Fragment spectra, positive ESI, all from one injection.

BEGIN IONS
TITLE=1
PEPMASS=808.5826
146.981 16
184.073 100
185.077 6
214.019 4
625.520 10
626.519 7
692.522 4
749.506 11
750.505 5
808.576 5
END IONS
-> Tentative composition C46H83NO8P+. Class: Glycerophospholipids. A better scan would help confirm this. (p = 0.78). Retention 12.8 min.
Fragment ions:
  m/z 808.576 C46H83NO8P+ precursor
  m/z 750.505 C42H73NO8P+ loss of C4H10
  m/z 749.506 C43H74O8P+ loss of C3H9N

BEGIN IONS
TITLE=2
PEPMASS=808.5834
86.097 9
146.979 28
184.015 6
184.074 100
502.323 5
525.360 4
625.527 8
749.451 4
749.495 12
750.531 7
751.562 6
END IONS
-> Likely formula C46H82NO8P ([M+H]+, ion C46H83NO8P+). Class: Glycerophospholipids. (p = 0.77). Retention 12.7 min.
Fragment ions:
  m/z 751.562 C44H80O7P+ loss of C2H3NO
  m/z 625.527 C38H74O4P+ loss of C8H9NO4
  m/z 184.015 C7H7NO3P+
  m/z 86.097 C5H12N+

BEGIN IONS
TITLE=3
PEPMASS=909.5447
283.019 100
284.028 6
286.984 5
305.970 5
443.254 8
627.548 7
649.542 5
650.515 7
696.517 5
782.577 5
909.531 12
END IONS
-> Likely formula C47H83O13P ([M+Na]+, ion C47H83NaO13P+). Class: Glycerophospholipids. (p = 0.86). Retention 13.2 min.

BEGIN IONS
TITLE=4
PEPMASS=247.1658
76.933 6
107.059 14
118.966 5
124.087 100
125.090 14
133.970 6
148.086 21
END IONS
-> Tentative composition C12H19N6+. (p = 0.74). Retention 13.3 min.
Fragment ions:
  m/z 148.086 C8H10N3+ loss of C4H9N3
  m/z 124.087 C6H10N3+ loss of C6H9N3
  m/z 107.059 C6H7N2+ loss of C6H12N4

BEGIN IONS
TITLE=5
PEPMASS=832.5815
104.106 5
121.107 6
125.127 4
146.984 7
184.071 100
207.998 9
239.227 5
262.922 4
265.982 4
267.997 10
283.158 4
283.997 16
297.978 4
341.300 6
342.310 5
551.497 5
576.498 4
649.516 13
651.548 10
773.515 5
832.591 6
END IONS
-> Likely formula C48H82NO8P ([M+H]+, ion C48H83NO8P+). Class: Glycerophospholipids. A better scan would help confirm this. (p = 0.90). Retention 9.3 min.
Fragment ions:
  m/z 832.591 C48H83NO8P+ precursor
  m/z 773.515 C45H74O8P+ loss of C3H9N
  m/z 576.498 C36H66NO4+
  m/z 283.997 C10H7NO7P+
  m/z 146.984 C4H4O4P+
  m/z 104.106 C5H14NO+

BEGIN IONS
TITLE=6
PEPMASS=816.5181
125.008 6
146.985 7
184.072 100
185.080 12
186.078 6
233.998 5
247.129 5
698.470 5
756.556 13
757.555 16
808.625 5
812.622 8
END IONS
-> Likely the lipid PC 38:9;O (C46H74NO9P, [M+H]+). (p = 0.76). Retention 10.9 min.
Fragment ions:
  m/z 185.080 C9H13O4+
  m/z 146.985 C4H4O4P+
  m/z 125.008 C2H5O6+

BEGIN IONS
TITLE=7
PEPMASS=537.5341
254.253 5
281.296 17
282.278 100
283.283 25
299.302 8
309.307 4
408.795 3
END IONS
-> Tentatively N-[2-(hexadecanoylamino)ethyl]hexadecanamide, CCCCCCCCCCCCCCCC(=O)NCCNC(=O)CCCCCCCCCCCCCCC or a related isomer (C34H68N2O2, [M+H]+). Class: Fatty Acyls. (p = 0.68). Retention 9.9 min.
Possible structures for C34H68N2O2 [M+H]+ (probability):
  N-[2-(hexadecanoylamino)ethyl]hexadecanamide, CCCCCCCCCCCCCCCC(=O)NCCNC(=O)CCCCCCCCCCCCCCC (68%)
  other (32%)
Fragment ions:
  m/z 282.278 C18H36NO+
  m/z 281.296 C18H37N2+

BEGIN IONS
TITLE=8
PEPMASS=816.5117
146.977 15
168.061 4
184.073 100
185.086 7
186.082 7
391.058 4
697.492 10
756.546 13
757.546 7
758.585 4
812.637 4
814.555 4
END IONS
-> Tentatively the lipid PC 38:9;O (C46H74NO9P, [M+H]+). A better scan would help confirm this. (p = 0.68). Retention 11.0 min.
Fragment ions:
  m/z 697.492 C43H70O5P+ loss of C3H5NO4

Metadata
Mass spectrometer: maXis
Method: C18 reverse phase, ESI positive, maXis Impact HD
Run type: blank
Dataset: Antibiotic Mice All Tissue
Accession: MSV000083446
